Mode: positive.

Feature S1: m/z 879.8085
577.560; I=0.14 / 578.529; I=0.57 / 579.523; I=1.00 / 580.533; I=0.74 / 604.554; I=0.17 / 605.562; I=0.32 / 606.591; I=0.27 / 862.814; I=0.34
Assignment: Ion formula probably C54H107N2O6+. This scan alone may not settle the call. Confidence 0.75. tR 4289 s.
Peak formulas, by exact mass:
- 605.562 = C38H73N2O3+

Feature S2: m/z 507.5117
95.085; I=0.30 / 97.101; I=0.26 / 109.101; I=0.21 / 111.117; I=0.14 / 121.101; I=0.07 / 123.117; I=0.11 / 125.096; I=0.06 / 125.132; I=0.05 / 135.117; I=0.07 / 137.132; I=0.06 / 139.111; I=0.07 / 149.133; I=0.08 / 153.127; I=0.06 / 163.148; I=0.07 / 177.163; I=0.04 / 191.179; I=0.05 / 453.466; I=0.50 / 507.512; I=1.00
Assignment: Ion formula probably C34H67O2+. Confidence 0.52. tR 4290 s.
Peak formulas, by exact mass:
- 95.085 = C7H11+
- 97.101 = C7H13+
- 109.101 = C8H13+
- 111.117 = C8H15+
- 121.101 = C9H13+
- 123.117 = C9H15+
- 125.096 = C8H13O+
- 125.132 = C9H17+
- 135.117 = C10H15+
- 137.132 = C10H17+
- 139.111 = C9H15O+
- 149.133 = C11H17+
- 153.127 = C10H17O+
- 163.148 = C12H19+
- 177.163 = C13H21+
- 191.179 = C14H23+
- 453.466 = C30H61O2+ loss of C4H6
- 507.512 = C34H67O2+ (precursor)

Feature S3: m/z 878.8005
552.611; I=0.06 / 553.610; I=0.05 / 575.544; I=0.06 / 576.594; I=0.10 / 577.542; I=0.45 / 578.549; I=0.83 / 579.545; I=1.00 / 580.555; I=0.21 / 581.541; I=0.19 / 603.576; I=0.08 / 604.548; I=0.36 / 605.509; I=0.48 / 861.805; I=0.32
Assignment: Ion formula probably C55H106NO6+. What was isolated is the M+2 isotope of that ion. tR 4295 s.

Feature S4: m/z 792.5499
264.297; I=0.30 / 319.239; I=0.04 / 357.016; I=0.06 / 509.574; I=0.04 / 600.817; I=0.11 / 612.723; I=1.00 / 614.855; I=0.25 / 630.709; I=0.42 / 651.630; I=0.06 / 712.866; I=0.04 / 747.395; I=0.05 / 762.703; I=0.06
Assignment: The ion is C45H79NO8P+. This scan alone may not settle the call. Much of the strong signal is not assigned to this ion. tR 4299 s.

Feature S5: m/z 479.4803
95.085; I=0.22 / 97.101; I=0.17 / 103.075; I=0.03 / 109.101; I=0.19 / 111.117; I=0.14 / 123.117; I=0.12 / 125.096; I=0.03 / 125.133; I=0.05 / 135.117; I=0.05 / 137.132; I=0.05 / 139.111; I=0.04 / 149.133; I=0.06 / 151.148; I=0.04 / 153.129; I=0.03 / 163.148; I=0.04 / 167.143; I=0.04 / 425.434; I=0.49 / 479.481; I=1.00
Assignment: Ion formula probably C32H63O2+. Confidence 0.58. tR 4311 s.
Peak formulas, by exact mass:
- 95.085 = C7H11+
- 97.101 = C7H13+
- 103.075 = C5H11O2+
- 109.101 = C8H13+
- 111.117 = C8H15+
- 123.117 = C9H15+
- 125.096 = C8H13O+
- 125.133 = C9H17+
- 135.117 = C10H15+
- 137.132 = C10H17+
- 139.111 = C9H15O+
- 149.133 = C11H17+
- 151.148 = C11H19+
- 163.148 = C12H19+
- 167.143 = C11H19O+
- 425.434 = C28H57O2+ loss of C4H6
- 479.481 = C32H63O2+ (precursor)

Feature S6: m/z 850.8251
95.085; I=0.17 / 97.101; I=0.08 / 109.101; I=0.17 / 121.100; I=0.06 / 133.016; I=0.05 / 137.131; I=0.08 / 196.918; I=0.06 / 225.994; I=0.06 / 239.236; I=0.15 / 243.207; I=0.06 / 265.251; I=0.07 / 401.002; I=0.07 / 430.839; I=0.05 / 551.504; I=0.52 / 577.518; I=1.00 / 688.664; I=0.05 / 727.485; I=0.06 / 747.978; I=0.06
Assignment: By mass alone: 109.101 C8H13+, 97.101 C7H13+, 95.085 C7H11+. No confident formula. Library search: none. tR 4315 s.

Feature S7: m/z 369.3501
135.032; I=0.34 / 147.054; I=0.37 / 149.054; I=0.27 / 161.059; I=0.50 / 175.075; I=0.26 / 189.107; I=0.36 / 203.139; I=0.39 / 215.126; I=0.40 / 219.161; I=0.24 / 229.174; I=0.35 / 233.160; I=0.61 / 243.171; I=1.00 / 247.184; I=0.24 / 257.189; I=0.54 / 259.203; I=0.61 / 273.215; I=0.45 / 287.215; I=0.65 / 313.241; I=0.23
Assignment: The ion is C27H45+. This scan alone may not settle the call. Much of the strong signal is not assigned to this ion. tR 4319 s.

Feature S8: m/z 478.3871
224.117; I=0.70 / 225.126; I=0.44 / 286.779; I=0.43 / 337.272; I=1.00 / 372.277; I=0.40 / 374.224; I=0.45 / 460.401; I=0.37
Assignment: Tentatively Orlistat, CCCCCCCCCCCC(CC1OC(=O)C1CCCCCC)OC(=O)C(CC(C)C)NC=O or a related isomer (C29H53NO5, [M+H-H2O]+). tR 4319 s.

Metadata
Organism: Mus musculus
Acquired on: LTQ Orbitrap Velos
Method: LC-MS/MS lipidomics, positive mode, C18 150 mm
Strain: C57BL/6J
Material: brain cortex
Extract: MPLEx chloroform/methanol, lipid phase
Treatment: West Nile virus E218A mutant
Time: 2 days
Data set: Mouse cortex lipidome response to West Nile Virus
